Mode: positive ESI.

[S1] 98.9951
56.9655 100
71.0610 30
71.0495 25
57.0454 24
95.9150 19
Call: Unassigned. Eluted at 426 s.

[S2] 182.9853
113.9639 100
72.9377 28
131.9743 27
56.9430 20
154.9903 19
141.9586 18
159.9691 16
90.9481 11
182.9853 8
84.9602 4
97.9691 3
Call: Likely inorganic or metal-containing ion. Confidence 0.80. Eluted at 414 s.

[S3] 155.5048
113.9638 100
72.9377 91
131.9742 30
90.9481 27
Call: Likely inorganic or metal-containing ion. Confidence 0.80. Eluted at 419 s.

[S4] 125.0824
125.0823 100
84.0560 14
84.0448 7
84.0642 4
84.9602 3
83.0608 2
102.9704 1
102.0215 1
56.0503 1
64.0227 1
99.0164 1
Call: Fragments with one fitting formula: 84.0448 C4H6NO+, 83.0608 C4H7N2+, 56.0503 C3H6N+. Eluted at 409 s.

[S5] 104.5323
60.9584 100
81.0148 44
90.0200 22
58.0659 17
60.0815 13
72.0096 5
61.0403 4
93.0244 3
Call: No annotation. Eluted at 415 s.

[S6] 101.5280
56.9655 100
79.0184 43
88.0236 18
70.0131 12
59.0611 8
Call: Unknown. Eluted at 410 s.

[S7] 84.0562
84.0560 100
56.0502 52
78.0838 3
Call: Tentative composition C3H6N3+. This scan alone may not settle the call. Eluted at 412 s.

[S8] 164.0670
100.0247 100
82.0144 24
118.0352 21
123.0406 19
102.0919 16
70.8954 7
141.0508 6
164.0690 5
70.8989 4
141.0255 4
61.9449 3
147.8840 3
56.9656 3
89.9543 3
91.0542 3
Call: Reads as magnesium adduct ion (MgC6H10N3O+). Confidence 0.56. Eluted at 417 s.

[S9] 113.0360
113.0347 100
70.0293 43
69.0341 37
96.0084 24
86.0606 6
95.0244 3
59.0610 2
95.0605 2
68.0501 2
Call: Tentatively Uracil, O=c1cc[nH]c(=O)[nH]1 (C4H4N2O2, [M+H]+). Confidence 0.52. Eluted at 410 s.
Chance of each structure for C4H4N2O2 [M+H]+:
Uracil, O=c1cc[nH]c(=O)[nH]1, p=52%
not listed, p=48%
Peak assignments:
113.0347 = precursor
96.0084 = C4H2NO2+
95.0244 = C4H3N2O+
70.0293 = C3H4NO+

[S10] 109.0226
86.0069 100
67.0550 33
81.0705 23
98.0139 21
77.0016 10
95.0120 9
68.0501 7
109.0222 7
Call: No annotation. Eluted at 425 s.

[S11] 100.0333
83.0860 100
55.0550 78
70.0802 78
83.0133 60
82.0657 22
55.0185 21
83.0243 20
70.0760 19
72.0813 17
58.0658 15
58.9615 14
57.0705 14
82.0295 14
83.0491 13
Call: Fragments with one fitting formula: 55.0550 C4H7+. Eluted at 409 s.

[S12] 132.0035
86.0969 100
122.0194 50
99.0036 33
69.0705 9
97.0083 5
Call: Reads as magnesium adduct ion (MgC4H5O2Na+). Confidence 0.94. Eluted at 423 s.

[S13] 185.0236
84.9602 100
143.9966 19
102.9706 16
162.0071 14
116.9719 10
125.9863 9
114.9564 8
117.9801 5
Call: Reads as calcium adduct ion (CaC5H9N2O3+). Confidence 0.93. Eluted at 415 s.

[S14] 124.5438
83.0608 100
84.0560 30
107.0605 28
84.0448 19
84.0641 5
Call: Unknown. Eluted at 425 s.

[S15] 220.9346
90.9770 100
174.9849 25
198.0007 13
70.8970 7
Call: Likely inorganic or metal-containing ion. This scan alone may not settle the call. Confidence 0.78. Eluted at 406 s.

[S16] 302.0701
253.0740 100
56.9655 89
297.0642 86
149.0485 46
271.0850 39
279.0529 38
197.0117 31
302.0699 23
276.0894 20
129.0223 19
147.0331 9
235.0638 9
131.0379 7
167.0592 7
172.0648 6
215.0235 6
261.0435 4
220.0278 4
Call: Reads as calcium adduct ion (CaC14H16NO4+). Confidence 0.79. Eluted at 409 s.

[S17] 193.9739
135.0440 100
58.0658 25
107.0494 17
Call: Unassigned. Eluted at 427 s.

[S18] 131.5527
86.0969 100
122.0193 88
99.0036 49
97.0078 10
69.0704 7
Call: Unknown. Eluted at 405 s.

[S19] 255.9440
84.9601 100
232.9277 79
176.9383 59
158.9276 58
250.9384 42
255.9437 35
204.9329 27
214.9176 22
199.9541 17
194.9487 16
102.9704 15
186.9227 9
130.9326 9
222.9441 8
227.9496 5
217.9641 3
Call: Likely inorganic or metal-containing ion. Confidence 0.80. Eluted at 419 s.

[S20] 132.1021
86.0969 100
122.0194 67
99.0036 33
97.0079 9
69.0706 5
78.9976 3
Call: Ion C6H14NO2+, likely [M+H]+ of C6H13NO2; structure open. Some main peaks are unassigned, so the spectrum may be mixed. Eluted at 411 s.

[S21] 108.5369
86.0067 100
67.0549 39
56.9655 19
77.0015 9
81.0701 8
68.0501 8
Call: No annotation. Eluted at 410 s.

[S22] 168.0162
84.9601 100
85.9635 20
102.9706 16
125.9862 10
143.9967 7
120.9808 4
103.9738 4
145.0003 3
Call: Likely inorganic or metal-containing ion. Confidence 0.80. Eluted at 415 s.

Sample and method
Instrument: Q Exactive Plus
Preparation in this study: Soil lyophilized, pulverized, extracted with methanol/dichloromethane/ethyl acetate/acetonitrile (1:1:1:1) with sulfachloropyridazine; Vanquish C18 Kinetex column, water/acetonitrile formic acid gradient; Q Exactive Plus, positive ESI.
Setting: city: Ladera Ranch
Method: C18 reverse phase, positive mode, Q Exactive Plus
State: CA
Material: backyard soil
Extract: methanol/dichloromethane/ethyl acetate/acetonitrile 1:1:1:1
Study: Universtiy of Oklahoma USA soils 2019
